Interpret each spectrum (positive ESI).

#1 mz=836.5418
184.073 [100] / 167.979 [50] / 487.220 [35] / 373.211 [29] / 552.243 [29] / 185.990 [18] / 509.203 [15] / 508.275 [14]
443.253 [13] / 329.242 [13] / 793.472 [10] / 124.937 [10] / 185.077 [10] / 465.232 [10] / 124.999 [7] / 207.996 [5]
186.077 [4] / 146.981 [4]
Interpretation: Tentative composition C46H79NO10P+. Elutes at 4709 s.

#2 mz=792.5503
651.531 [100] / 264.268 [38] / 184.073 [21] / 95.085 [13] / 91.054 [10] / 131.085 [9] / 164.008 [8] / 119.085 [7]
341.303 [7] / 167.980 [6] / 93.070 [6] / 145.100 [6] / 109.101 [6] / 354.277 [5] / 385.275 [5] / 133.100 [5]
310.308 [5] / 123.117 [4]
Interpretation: The ion is C45H79NO8P+. Elutes at 4641 s.

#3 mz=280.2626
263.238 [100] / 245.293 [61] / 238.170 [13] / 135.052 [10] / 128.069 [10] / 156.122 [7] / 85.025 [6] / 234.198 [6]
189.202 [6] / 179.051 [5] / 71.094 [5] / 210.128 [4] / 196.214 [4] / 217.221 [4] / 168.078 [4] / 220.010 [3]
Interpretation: The ion is C18H34NO+. This scan alone may not settle the call. Elutes at 4750 s.

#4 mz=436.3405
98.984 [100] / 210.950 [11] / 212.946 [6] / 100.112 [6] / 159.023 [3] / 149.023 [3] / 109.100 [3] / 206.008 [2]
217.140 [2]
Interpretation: Tentative composition C26H46NO4+. This scan alone may not settle the call. Some main peaks are unassigned, so the spectrum may be mixed. Elutes at 4694 s.

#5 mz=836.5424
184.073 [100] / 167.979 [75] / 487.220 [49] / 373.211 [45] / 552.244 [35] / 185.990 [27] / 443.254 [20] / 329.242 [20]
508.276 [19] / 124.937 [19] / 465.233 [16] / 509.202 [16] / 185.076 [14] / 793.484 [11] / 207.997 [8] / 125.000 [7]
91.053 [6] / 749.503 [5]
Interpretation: Tentative composition C46H79NO10P+. Elutes at 4777 s.

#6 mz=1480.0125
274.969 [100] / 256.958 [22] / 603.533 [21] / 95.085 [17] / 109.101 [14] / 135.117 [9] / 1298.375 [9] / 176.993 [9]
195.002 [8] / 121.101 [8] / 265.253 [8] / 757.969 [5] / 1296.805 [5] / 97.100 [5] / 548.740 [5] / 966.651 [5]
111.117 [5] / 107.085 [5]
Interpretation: By mass alone: 135.117 C10H15+, 121.101 C9H13+, 109.101 C8H13+, 95.085 C7H11+. No formula scored well. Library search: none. Elutes at 4734 s.

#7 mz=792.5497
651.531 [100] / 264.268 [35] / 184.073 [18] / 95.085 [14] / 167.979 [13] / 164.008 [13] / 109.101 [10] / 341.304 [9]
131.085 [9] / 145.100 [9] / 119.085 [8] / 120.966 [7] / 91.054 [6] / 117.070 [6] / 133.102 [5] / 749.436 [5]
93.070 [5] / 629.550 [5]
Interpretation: The ion is C45H79NO8P+. Elutes at 4706 s.

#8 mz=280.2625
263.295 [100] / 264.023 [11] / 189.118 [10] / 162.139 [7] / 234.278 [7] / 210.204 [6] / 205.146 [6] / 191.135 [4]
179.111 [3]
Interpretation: Tentative composition C18H34NO+. Some main peaks are unassigned, so the spectrum may be mixed. Elutes at 4682 s.

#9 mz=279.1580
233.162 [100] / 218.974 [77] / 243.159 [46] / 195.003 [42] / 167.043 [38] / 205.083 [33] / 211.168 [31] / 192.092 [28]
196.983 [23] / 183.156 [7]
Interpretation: The ion is C16H23O4+. This scan alone may not settle the call. Elutes at 4754 s.

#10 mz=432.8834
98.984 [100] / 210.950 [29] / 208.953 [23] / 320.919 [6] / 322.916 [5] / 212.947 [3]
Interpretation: Reads as inorganic or metal-containing ion. Elutes at 4703 s.

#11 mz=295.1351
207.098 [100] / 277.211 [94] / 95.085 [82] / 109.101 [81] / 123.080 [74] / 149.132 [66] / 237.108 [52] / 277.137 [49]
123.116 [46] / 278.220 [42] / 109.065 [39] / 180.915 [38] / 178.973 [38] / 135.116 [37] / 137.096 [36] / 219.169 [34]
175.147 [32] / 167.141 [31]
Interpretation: By mass alone: 149.132 C11H17+, 137.096 C9H13O+, 135.116 C10H15+, 123.116 C9H15+, 109.101 C8H13+, 109.065 C7H9O+, 95.085 C7H11+. No formula scored well. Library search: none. Elutes at 4730 s.

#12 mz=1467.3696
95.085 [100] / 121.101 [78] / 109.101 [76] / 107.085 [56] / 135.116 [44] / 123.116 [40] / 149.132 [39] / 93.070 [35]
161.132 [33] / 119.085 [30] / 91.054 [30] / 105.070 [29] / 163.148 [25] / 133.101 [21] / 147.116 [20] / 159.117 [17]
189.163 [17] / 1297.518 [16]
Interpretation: By mass alone: 163.148 C12H19+, 161.132 C12H17+, 159.117 C12H15+, 149.132 C11H17+, 147.116 C11H15+, 135.116 C10H15+, 133.101 C10H13+, 123.116 C9H15+, 121.101 C9H13+, 119.085 C9H11+, 109.101 C8H13+, 107.085 C8H11+, 105.070 C8H9+, 95.085 C7H11+, 93.070 C7H9+, 91.054 C7H7+. Commonly read as 91.054 (benzyl or tropylium), though other structures fit. No formula scored well. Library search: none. Elutes at 4640 s.

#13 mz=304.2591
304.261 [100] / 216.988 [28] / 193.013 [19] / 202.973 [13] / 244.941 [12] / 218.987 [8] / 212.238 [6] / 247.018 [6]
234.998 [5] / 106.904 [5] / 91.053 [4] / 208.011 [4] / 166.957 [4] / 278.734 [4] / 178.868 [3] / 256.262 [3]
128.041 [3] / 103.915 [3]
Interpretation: The ion is C18H35NNaO+. This ion alone may not settle the call. Elutes at 4733 s.

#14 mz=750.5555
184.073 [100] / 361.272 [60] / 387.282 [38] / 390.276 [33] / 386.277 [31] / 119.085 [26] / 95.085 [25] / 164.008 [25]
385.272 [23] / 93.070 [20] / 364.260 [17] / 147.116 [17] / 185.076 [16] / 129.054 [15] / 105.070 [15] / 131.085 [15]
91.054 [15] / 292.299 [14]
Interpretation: By mass alone: 147.116 C11H15+, 131.085 C10H11+, 119.085 C9H11+, 105.070 C8H9+, 95.085 C7H11+, 93.070 C7H9+, 91.054 C7H7+. No formula scored well. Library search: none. Elutes at 4691 s.

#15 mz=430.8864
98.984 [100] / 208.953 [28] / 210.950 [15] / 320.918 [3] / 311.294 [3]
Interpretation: Reads as inorganic or metal-containing ion. Elutes at 4677 s.

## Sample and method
Source: Mus musculus
Acquired on: LTQ Orbitrap Velos
Time: 2 days
Extract: MPLEx chloroform/methanol, lipid phase
Method: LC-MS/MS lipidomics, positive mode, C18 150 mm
Treatment: wild-type West Nile virus
Material: brain cortex
Strain: C57BL/6J
Data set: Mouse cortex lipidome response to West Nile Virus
